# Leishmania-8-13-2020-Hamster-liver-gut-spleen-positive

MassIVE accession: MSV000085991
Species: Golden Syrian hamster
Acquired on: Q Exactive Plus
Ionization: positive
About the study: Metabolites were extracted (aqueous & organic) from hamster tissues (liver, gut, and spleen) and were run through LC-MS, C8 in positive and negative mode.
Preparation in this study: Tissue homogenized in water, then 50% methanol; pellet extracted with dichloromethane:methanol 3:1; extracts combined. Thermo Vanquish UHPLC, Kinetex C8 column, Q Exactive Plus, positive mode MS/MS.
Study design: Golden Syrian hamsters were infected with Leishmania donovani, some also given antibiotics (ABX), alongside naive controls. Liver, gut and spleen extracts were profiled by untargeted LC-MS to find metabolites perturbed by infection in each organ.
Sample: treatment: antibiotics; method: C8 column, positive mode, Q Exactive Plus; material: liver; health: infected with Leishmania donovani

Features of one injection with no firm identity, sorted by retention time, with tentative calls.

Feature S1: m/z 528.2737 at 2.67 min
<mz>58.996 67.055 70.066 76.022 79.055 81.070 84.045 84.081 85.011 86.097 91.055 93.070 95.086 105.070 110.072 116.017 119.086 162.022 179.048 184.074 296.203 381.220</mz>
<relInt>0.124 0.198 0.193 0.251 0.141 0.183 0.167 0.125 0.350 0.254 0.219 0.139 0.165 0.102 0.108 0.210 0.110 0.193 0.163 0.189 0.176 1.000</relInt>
<ann>"" "C5H7+" "C4H8N+" "" "C6H7+" "C6H9+" "C4H6NO+" "C5H10N+" "" "C5H12N+" "C7H7+" "C7H9+" "C7H11+" "C8H9+" "" "" "C9H11+" "" "" "C5H15NO4P+" "" "C21H34O4P+ (C5H9NO4 lost)"</ann>
Result: Tentative composition C26H43NO8P+. A better scan would help confirm this.

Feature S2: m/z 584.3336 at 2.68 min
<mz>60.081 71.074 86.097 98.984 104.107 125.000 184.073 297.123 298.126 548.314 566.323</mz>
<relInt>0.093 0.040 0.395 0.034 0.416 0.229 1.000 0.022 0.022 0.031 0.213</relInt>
<ann>"C3H10N+" "" "C5H12N+" "" "C5H14NO+" "C2H6O4P+" "C5H15NO4P+" "" "" "" "C30H49NO7P+ (H2O lost)"</ann>
Result: A weak lead: LPC 22:6;O, C30H50NO8P, [M+H]+.

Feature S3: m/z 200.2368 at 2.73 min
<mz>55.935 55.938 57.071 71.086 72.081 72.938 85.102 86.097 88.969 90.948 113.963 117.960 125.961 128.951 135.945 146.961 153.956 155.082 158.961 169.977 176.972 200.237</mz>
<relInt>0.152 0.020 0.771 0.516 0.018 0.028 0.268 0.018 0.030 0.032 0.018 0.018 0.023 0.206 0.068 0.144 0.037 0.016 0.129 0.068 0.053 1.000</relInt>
<ann>"" "" "C4H9+ (C9H21N lost)" "C5H11+ (C8H19N lost)" "" "" "C6H13+ (C7H17N lost)" "" "" "" "" "" "" "" "" "" "" "" "" "" "" "precursor"</ann>
Result: The ion is C13H30N+. Likely class: Organonitrogen compounds. A better scan would help confirm this.

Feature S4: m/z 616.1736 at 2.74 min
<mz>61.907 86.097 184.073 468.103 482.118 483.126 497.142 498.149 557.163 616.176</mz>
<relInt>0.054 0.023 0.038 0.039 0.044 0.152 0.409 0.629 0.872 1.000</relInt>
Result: Tentative formulas, best first: C40H26NO6+, score 0.12; C21H35N3O16P+, score 0.08.

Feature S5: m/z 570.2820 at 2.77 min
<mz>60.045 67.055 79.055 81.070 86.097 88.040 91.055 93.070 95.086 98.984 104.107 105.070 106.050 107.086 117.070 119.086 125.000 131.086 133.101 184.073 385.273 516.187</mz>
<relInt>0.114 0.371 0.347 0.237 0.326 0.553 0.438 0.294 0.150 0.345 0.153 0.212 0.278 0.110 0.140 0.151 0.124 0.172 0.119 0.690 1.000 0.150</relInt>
<ann>"C2H6NO+" "C5H7+" "C6H7+" "C6H9+" "C5H12N+" "C3H6NO2+" "C7H7+" "C7H9+" "C7H11+" "H4O4P+" "C5H14NO+" "C8H9+" "C3H8NO3+" "C8H11+" "C9H9+" "C9H11+" "C2H6O4P+" "C10H11+" "C10H13+" "C5H15NO4P+" "" ""</ann>
Result: The ion is C28H45NO9P+.

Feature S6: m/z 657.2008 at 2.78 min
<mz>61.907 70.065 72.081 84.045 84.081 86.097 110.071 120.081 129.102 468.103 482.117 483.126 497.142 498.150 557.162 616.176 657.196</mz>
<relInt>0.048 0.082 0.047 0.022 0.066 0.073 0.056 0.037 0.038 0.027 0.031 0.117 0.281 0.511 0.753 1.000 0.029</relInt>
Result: Tentative formulas, best first: C42H29N2O6+, score 0.09. By mass alone: 110.071 C5H8N3+, 86.097 C5H12N+, 84.081 C5H10N+, 70.065 C4H8N+.

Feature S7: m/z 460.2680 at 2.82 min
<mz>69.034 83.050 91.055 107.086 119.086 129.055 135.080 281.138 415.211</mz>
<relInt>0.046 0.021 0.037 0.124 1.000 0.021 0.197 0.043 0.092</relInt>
<ann>"C4H5O+" "" "" "C8H11+" "C9H11+" "" "C9H11O+" "C15H21O5+ (C11H17NO lost)" "C24H31O6+ (C2H7N lost)"</ann>
Result: Tentative composition C26H38NO6+. This ion alone may not settle the call.

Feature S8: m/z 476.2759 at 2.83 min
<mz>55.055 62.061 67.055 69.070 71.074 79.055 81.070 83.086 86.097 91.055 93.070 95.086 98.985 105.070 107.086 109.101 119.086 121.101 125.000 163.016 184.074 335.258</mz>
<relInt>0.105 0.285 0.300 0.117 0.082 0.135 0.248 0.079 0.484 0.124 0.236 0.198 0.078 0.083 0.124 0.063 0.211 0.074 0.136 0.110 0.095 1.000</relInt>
<ann>"C4H7+" "C2H8NO+" "C5H7+" "C5H9+" "" "C6H7+" "C6H9+" "C6H11+" "C5H12N+" "C7H7+" "C7H9+" "C7H11+" "" "C8H9+" "C8H11+" "C8H13+" "C9H11+" "C9H13+" "" "" "" "C19H36NaO3+ (C2H8NO4P lost)"</ann>
Result: Tentative composition C21H44NNaO7P+. This ion alone may not settle the call.
